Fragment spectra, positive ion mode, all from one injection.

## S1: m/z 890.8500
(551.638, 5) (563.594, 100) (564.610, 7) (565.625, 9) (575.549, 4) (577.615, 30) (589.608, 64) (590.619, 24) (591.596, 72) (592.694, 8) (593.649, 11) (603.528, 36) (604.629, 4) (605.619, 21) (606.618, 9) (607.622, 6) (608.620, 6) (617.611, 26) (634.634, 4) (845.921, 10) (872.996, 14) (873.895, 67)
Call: Best ion formula, uncertain: C57H112NO5+. Retention 4332 s.

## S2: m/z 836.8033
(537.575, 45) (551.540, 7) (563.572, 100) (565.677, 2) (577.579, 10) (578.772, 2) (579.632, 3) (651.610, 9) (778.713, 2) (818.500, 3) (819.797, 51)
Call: Best ion formula, uncertain: C53H106NO5+. A better scan would help confirm this. Retention 4324 s.

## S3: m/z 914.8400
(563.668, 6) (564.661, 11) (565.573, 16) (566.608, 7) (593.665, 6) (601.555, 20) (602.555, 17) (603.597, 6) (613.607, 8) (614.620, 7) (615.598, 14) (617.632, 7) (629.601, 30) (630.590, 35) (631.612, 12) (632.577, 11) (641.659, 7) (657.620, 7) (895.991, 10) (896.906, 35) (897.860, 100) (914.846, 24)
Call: Best ion formula, uncertain: C59H110NO5+. What was isolated is the M+2 isotope of that ion. Retention 4321 s.

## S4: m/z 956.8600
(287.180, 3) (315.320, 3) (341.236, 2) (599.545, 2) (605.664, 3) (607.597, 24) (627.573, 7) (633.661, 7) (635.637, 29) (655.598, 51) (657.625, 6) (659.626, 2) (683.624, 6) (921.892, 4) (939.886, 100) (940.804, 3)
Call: Best ion formula, uncertain: C61H114NO6+. Retention 4335 s.

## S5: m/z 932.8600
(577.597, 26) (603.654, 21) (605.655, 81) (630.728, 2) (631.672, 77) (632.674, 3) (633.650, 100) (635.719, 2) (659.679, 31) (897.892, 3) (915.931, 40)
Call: Best ion formula, uncertain: C59H114NO6+. A better scan would help confirm this. Retention 4330 s.

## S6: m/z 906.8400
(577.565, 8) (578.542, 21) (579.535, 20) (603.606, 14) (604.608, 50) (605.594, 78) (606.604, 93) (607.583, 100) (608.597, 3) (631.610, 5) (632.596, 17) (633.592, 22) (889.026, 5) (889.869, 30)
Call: Best ion formula, uncertain: C57H110NO6+. What was isolated is the M+2 isotope of that ion. Retention 4290 s.

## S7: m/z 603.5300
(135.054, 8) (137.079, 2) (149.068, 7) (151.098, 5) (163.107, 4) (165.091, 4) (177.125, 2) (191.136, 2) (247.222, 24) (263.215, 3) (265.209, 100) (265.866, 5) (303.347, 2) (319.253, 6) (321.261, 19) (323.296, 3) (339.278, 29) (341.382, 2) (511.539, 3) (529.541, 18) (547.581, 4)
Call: Composition C39H71O4+; not identified further. A better scan would help confirm this. Some main peaks are unassigned, so the spectrum may be mixed. Retention 4303 s.

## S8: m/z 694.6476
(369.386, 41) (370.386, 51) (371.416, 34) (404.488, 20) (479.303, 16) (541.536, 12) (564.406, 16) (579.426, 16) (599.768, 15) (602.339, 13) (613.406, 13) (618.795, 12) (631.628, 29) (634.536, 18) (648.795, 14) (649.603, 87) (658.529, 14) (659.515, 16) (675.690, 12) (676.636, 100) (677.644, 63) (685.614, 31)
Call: Best ion formula, uncertain: C47H84NO2+. Some main peaks are unassigned, so the spectrum may be mixed. Retention 4329 s.

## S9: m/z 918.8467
(577.591, 2) (578.564, 3) (591.618, 5) (592.622, 7) (603.639, 21) (604.612, 45) (605.599, 14) (606.620, 29)(C40H80NO2+) (617.632, 15) (618.643, 33) (619.653, 45) (620.632, 100)(C41H82NO2+) (621.625, 4) (622.728, 3) (632.649, 7) (645.746, 3) (646.659, 7) (902.893, 31)
Call: Best ion formula, uncertain: C58H112NO6+. Estimated probability 0.78. Retention 4319 s.

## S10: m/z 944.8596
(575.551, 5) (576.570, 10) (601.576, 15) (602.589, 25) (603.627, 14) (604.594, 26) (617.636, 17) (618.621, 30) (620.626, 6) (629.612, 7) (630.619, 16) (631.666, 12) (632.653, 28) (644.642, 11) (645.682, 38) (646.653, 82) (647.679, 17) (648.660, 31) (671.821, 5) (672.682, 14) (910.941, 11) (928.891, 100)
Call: Best ion formula, uncertain: C60H114NO6+. Retention 4324 s.

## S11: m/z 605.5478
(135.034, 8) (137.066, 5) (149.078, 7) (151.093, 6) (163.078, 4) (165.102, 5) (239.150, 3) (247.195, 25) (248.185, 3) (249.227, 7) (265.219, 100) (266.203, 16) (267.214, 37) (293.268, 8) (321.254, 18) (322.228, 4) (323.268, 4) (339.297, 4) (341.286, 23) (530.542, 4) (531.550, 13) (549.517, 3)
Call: Composition C39H73O4+; not identified further. A better scan would help confirm this. Retention 4296 s.

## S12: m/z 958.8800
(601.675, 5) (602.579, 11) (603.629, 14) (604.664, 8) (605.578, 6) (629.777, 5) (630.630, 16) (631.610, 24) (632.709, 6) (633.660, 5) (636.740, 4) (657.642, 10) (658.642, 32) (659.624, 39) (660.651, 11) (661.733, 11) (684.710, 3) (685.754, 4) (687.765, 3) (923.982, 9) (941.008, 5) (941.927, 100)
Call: Best ion formula, uncertain: C61H116NO6+. Retention 4300 s.

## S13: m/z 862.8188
(268.296, 3) (561.789, 3) (563.574, 100)(C38H75O2+) (564.521, 2) (565.555, 5)(C37H73O3+) (575.594, 4) (577.547, 24) (578.463, 4) (589.594, 83)(C40H77O2+) (591.674, 6) (603.636, 9) (604.689, 6) (605.540, 9) (606.490, 4) (799.837, 2) (844.196, 5) (844.934, 10) (845.839, 63) (846.635, 5)
Call: Best ion formula, uncertain: C55H108NO5+. Retention 4323 s.

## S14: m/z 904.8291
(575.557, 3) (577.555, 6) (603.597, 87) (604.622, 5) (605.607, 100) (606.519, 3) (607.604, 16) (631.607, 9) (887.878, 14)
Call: Composition C57H110NO6+; not identified further. A better scan would help confirm this. Retention 4326 s.

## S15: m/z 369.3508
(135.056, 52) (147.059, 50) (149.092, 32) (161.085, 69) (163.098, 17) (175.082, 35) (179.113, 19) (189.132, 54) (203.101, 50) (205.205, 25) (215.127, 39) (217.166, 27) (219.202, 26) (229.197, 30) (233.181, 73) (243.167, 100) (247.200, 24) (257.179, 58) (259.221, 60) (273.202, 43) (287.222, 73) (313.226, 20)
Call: Composition C27H45+; not identified further. A better scan would help confirm this. Some main peaks are unassigned, so the spectrum may be mixed. Retention 4338 s.

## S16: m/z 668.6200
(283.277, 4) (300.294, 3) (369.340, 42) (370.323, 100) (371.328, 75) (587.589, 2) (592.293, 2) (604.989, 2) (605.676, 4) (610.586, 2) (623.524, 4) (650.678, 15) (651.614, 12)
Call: Best ion formula, uncertain: C41H82NO5+. A better scan would help confirm this. Some main peaks are unassigned, so the spectrum may be mixed. Retention 4320 s.

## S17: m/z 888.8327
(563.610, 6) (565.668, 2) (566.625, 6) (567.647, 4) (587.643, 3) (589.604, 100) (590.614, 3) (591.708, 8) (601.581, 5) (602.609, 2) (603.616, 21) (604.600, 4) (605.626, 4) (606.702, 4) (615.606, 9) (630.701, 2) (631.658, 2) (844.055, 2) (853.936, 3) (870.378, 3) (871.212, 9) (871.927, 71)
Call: Best ion formula, uncertain: C57H110NO5+. A better scan would help confirm this. Retention 4327 s.

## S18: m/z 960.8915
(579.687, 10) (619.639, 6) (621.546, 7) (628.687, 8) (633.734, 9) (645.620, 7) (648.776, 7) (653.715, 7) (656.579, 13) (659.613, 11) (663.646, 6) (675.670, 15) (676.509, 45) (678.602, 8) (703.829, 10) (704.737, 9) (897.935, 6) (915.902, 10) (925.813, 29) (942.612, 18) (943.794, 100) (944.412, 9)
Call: Best ion formula, uncertain: C61H118NO6+. Retention 4298 s.

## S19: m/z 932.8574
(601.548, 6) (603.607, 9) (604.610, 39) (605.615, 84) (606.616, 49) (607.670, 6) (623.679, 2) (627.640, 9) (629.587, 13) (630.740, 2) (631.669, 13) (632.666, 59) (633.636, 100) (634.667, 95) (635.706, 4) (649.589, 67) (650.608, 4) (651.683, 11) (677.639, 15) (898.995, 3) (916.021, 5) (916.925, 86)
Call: Best ion formula, uncertain: C59H114NO6+. A better scan would help confirm this. Retention 4294 s.

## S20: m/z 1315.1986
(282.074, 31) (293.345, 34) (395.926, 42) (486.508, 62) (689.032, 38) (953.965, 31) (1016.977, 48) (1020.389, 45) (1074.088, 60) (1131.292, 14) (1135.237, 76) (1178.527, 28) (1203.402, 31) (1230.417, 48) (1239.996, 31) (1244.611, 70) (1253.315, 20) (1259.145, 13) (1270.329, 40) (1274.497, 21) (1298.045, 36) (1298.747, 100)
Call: Best ion formula, uncertain: C90H156NO4+. This ion alone may not settle the call. Some main peaks are unassigned, so the spectrum may be mixed. Retention 4323 s.

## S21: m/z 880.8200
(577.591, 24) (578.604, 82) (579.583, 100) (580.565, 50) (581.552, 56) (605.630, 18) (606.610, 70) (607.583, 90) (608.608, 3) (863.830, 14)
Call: Composition C55H108NO6+; not identified further. What was isolated is the M+2 isotope of that ion. Retention 4307 s.

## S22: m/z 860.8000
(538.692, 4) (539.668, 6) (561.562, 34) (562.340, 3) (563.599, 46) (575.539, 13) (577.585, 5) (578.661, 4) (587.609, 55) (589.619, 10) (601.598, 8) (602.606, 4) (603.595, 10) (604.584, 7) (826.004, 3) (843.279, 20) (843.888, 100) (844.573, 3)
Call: Best ion formula, uncertain: C55H106NO5+. A better scan would help confirm this. Retention 4288 s.

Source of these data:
Organism or sample type: Mus musculus
MS platform: LTQ Orbitrap Velos
Sample: material: lung; time: 4 days; method: lipidomics LC-MS/MS positive mode, LTQ Orbitrap Velos
Project: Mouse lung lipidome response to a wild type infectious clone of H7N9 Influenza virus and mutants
Keywords: omics, lipidomics, H7N9
Accession: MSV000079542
